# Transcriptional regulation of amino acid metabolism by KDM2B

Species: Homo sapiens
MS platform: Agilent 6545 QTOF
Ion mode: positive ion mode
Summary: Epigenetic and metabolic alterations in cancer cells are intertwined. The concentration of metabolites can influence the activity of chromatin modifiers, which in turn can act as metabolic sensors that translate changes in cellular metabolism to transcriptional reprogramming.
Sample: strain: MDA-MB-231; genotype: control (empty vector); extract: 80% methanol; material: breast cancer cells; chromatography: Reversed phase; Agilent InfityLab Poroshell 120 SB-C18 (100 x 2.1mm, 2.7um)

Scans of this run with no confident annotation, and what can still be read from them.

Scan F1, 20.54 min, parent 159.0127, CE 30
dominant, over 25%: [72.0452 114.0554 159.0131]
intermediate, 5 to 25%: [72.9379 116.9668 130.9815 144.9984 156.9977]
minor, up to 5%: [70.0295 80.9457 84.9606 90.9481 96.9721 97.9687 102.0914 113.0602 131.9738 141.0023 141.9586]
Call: Likely inorganic or metal-containing ion. This scan alone may not settle the call.

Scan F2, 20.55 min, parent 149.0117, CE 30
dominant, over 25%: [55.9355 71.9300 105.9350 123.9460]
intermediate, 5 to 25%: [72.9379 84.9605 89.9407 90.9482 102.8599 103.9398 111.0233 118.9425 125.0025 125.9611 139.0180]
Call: Likely inorganic or metal-containing ion.

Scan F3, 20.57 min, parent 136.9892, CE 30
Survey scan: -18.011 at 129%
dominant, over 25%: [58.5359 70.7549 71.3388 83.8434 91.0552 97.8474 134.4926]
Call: Likely inorganic or metal-containing ion. This scan alone may not settle the call.

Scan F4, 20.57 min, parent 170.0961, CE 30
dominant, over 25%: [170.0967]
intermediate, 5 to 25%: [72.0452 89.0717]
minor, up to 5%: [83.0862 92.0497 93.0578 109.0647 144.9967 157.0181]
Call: The ion is C12H12N+.

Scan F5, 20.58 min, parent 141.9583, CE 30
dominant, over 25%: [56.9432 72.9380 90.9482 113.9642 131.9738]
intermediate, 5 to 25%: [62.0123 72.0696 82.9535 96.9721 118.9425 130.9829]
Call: Likely inorganic or metal-containing ion.

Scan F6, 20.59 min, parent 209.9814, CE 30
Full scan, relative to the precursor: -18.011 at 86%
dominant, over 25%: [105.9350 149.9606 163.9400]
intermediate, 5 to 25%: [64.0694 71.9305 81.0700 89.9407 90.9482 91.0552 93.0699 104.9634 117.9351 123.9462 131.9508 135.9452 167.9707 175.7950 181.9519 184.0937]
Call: Likely inorganic or metal-containing ion.

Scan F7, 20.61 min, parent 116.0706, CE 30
dominant, over 25%: [56.0503 [C3H6N+ (loss of C2H4O2)] 70.0658 [C4H8N+ (loss of CH2O2)] 72.0454 [C3H6NO+ (loss of C2H4O)] 84.0447 [C4H6NO+ (loss of CH4O)] 84.9606 88.0763 [C4H10NO+ (loss of CO)] 116.0711 [precursor]]
intermediate, 5 to 25%: [59.0158 68.0339 69.0707 71.0499 [C4H7O+ (loss of CH3NO)] 87.0605 102.9708]
Call: Ion C5H10NO2+, likely [M+H]+ of C5H9NO2; structure open.

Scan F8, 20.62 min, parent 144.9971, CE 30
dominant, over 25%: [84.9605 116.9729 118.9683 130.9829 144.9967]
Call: Likely inorganic or metal-containing ion.

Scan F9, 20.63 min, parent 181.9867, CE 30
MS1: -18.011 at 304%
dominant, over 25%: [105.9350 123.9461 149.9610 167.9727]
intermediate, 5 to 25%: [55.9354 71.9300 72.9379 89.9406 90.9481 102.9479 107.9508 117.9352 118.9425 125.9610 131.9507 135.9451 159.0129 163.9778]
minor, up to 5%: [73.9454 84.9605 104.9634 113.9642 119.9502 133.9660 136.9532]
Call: Likely inorganic or metal-containing ion.

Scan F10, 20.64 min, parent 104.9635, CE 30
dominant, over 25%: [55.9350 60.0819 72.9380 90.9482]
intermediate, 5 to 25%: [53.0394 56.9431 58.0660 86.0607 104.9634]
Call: Reads as iron adduct ion (FeCH5O2+).

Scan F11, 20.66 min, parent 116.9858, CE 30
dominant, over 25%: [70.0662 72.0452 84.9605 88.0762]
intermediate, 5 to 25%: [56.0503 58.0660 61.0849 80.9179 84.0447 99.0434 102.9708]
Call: Mass differences fit CH4O to 84.9605. No formula scored well. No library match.

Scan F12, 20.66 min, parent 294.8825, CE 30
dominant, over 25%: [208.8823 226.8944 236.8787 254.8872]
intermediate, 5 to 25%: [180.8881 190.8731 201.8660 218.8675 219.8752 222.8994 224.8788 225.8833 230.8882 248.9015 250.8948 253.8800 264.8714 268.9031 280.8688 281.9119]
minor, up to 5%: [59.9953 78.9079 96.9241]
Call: Likely inorganic or metal-containing ion.

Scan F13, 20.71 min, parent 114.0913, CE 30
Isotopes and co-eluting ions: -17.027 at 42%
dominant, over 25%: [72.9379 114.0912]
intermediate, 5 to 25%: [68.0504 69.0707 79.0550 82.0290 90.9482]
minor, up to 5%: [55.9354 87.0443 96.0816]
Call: Ion C6H12NO+, likely [M+H]+ of C6H11NO; structure open.

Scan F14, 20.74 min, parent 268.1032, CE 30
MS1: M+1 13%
dominant, over 25%: [136.0624 [C5H6N5+ (loss of C5H8O4)]]
intermediate, 5 to 25%: [57.0709 [C4H9+] 95.0863 [C7H11+ (loss of C3H3N5O4)] 253.8802]
minor, up to 5%: [67.0552 69.0707 [C5H9+ (loss of C5H5N5O4)] 71.0863 81.0707 [C6H9+ (loss of C4H5N5O4)] 83.0862 [C6H11+ (loss of C4H3N5O4)] 85.1018 97.1017 109.1014 137.0645 195.1015 197.8915 268.1061 [precursor]]
Call: Tentatively Adenosine, Nc1ncnc2c1ncn2C1OC(CO)C(O)C1O (C10H13N5O4, [M+H]+). Class: Purine nucleosides.
Structure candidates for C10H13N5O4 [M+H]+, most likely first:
- Adenosine, Nc1ncnc2c1ncn2C1OC(CO)C(O)C1O, p=0.54
- none of these, p=0.46

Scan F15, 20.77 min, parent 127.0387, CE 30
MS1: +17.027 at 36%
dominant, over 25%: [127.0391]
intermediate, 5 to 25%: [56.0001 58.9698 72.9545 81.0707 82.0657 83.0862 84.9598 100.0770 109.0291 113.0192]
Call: Ion formula probably C6H7O3+.
